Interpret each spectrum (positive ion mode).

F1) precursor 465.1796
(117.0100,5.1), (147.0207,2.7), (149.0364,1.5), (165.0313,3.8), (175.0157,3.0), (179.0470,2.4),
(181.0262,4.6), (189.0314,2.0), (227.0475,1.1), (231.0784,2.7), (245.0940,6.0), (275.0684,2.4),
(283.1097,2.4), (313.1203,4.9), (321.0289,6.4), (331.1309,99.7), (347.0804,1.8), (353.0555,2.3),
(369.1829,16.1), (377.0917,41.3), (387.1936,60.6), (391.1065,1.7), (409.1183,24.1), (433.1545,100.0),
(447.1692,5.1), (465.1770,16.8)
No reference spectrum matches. Formula candidates: C20H35O8P2+, score 0.66. Top candidate: [M+H]+ of C20H34O8P2. Under C20H35O8P2+: peaks explained: 447.1692 C20H33O7P2+, 433.1545 C19H31O7P2+, 409.1183 C16H27O8P2+, 377.0917 C15H23O7P2+, 369.1829 C19H30O5P+, 321.0289 C11H15O7P2+, 313.1203 C15H22O5P+, 245.0940 C11H18O4P+, 181.0262 C5H10O5P+. Mass differences fit CH4O to 433.1545, C4H8 to 409.1183. It comes off at 4.1 min.

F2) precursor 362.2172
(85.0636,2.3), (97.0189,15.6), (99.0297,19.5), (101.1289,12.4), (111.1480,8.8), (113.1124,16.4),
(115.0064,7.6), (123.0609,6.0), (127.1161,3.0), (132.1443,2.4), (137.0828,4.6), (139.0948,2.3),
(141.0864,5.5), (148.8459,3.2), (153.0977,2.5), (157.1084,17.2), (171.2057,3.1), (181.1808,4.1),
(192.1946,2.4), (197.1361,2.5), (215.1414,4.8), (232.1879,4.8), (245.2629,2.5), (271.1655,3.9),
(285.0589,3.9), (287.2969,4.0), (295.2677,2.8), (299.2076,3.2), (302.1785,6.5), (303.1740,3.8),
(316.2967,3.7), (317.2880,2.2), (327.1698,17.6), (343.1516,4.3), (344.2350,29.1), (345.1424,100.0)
The ion is C17H32NO7+. This scan alone may not settle the call. It comes off at 4.3 min.

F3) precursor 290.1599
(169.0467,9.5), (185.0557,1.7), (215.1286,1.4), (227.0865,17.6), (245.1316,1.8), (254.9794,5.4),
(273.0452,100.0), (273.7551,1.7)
The ion is C13H24NO6+. This scan alone may not settle the call. Much of the strong signal is not assigned to this ion. It comes off at 4.0 min.

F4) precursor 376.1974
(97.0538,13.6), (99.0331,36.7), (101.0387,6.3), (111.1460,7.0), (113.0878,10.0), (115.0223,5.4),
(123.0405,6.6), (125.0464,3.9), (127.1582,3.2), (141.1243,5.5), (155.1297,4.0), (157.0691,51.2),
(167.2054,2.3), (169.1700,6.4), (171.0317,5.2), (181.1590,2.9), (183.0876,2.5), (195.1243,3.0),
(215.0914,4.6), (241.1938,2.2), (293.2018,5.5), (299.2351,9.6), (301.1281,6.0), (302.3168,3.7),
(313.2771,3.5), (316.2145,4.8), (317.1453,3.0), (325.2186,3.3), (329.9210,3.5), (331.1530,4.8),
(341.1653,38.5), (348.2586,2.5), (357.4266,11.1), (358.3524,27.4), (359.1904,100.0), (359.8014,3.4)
Tentative composition C17H30NO8+. This scan alone may not settle the call. It comes off at 3.8 min.

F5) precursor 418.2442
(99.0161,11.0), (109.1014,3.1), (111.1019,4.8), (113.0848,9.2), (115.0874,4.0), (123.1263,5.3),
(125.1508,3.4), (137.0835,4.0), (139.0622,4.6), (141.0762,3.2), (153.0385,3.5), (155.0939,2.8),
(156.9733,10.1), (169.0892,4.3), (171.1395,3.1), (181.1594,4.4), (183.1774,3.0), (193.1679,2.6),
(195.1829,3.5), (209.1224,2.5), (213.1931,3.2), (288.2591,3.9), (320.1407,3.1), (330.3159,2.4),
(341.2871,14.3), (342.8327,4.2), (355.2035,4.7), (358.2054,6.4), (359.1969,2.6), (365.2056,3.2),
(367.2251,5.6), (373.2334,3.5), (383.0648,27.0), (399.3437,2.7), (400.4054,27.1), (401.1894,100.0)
Tentative composition C20H36NO8+. This scan alone may not settle the call. Much of the strong signal is not assigned to this ion. It comes off at 4.0 min.

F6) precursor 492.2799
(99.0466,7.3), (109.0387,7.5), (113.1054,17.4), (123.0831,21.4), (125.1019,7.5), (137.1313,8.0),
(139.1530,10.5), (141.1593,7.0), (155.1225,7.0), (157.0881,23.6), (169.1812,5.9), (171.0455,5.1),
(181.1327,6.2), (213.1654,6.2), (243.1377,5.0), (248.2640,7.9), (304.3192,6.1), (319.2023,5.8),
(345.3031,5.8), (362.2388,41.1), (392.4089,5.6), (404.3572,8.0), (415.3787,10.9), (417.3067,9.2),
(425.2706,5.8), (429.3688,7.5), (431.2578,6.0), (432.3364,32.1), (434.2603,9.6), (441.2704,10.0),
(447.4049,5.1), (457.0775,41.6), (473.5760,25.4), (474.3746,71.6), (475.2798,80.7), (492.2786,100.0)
The ion is C23H42NO10+. This scan alone may not settle the call. It comes off at 4.2 min.

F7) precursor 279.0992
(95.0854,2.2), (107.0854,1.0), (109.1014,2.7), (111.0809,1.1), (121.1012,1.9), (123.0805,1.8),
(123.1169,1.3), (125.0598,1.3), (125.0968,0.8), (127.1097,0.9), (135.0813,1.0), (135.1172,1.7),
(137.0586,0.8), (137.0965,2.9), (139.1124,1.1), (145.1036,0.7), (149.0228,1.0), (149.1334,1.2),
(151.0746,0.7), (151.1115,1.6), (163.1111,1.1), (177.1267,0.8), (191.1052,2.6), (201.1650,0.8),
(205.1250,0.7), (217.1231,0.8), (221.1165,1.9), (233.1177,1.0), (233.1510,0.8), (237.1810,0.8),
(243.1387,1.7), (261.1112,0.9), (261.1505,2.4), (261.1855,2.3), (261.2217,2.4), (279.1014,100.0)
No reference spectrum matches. Formula: undetermined. Small ions: 139.1124 C9H15O+, 137.0965 C9H13O+, 135.1172 C10H15+, 125.0598 C7H9O2+, 123.1169 C9H15+, 123.0805 C8H11O+, 121.1012 C9H13+, 111.0809 C7H11O+, 109.1014 C8H13+, 107.0854 C8H11+, 95.0854 C7H11+. It comes off at 4.4 min.

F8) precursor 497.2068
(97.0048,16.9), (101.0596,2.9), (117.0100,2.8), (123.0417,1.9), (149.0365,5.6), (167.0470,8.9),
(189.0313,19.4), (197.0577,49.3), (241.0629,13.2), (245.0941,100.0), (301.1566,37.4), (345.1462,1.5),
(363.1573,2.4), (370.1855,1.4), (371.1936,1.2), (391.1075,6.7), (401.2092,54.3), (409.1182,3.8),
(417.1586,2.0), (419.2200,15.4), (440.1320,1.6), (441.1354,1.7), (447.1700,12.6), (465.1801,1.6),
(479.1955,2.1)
Tentative composition C21H39O9P2+. It comes off at 4.4 min.
Peaks:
  97.0048: CH6O3P+
  149.0365: C5H10O3P+
  167.0470: C5H12O4P+
  189.0313: C7H10O4P+
  197.0577: C6H14O5P+
  241.0629: C11H14O4P+
  245.0941: C11H18O4P+
  301.1566: C15H26O4P+
  401.2092: C20H34O6P+
  447.1700: C20H33O7P2+

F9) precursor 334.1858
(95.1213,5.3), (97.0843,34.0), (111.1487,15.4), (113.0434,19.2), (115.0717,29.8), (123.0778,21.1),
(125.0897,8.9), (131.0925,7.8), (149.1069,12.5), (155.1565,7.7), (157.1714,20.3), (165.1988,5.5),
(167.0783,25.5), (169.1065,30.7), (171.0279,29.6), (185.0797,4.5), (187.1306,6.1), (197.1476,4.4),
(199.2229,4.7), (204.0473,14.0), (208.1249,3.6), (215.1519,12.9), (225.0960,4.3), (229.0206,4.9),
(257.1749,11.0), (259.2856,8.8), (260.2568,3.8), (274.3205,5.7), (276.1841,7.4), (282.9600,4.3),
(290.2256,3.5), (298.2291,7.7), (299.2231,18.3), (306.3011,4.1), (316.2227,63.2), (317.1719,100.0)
The ion is C15H28NO7+. This scan alone may not settle the call. It comes off at 4.1 min.

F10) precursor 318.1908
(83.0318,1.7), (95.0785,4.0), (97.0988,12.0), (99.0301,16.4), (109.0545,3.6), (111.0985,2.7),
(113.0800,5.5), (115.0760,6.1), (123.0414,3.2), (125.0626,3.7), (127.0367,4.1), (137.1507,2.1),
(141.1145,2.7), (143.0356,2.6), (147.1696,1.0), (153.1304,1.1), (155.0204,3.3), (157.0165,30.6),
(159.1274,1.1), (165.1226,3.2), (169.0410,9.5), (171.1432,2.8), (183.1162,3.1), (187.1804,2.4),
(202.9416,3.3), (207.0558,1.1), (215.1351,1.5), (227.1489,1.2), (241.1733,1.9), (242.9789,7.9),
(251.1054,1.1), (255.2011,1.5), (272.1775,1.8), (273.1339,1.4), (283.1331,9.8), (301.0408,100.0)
The ion is C15H28NO6+. This scan alone may not settle the call. Much of the strong signal is not assigned to this ion. It comes off at 4.1 min.

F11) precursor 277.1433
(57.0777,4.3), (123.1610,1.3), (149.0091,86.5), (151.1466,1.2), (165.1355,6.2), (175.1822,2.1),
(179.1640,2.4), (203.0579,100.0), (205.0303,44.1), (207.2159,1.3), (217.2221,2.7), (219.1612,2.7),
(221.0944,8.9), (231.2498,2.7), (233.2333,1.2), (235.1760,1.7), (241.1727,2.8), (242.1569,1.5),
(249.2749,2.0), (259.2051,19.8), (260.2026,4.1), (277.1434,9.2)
The ion is C16H21O4+. This scan alone may not settle the call. Much of the strong signal is not assigned to this ion. It comes off at 3.9 min.

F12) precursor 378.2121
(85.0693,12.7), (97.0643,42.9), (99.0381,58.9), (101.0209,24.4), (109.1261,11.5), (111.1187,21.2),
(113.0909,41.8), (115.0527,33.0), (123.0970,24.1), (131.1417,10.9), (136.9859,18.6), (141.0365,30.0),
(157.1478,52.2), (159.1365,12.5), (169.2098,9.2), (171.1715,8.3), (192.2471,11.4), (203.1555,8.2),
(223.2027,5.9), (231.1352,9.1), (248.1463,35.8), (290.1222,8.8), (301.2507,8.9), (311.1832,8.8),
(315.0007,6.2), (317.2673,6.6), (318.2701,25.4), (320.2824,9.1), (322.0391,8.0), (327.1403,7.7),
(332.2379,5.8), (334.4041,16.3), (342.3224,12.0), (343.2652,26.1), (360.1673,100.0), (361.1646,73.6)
Tentative composition C17H32NO8+. This scan alone may not settle the call. Much of the strong signal is not assigned to this ion. It comes off at 4.0 min.

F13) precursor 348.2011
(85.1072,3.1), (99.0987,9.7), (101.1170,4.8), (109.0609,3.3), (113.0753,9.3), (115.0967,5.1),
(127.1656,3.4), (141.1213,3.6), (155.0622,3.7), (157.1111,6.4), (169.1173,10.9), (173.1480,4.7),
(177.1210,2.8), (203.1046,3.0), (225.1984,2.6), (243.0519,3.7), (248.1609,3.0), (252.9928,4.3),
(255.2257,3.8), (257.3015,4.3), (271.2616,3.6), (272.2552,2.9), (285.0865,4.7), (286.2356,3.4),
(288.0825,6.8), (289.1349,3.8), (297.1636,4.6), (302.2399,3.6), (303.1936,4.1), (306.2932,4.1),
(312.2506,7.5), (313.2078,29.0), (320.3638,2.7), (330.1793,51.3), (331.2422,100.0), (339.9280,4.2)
Tentative composition C16H30NO7+. This scan alone may not settle the call. Much of the strong signal is not assigned to this ion. It comes off at 4.2 min.

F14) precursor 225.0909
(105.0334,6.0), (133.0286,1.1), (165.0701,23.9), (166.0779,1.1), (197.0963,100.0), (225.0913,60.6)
Tentatively methyl 2-hydroxy-2,2-diphenylacetate, COC(=O)C(O)(c1ccccc1)c1ccccc1 (C15H14O3, [M+H-H2O]+). It comes off at 4.3 min.
Peaks:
  105.0334: C7H5O+
  165.0701: C13H9+
  197.0963: C14H13O+
  225.0913: C15H13O2+ precursor
Structure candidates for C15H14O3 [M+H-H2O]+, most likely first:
  methyl 2-hydroxy-2,2-diphenylacetate, COC(=O)C(O)(c1ccccc1)c1ccccc1, p=0.69
  something else, p=0.31

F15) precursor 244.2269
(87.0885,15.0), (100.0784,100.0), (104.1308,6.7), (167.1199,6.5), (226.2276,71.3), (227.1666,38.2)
Tentative composition C14H30NO2+. This scan alone may not settle the call. It comes off at 4.1 min.

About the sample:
Species: Homo sapiens
Acquired on: LTQ Velos ETD
Study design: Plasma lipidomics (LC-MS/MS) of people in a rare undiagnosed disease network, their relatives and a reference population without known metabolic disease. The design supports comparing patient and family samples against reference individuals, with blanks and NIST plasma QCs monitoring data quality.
Sample: method: LC-MS/MS lipidomics positive mode; material: blood plasma; clinical group: reference population, no known metabolic disease
Study: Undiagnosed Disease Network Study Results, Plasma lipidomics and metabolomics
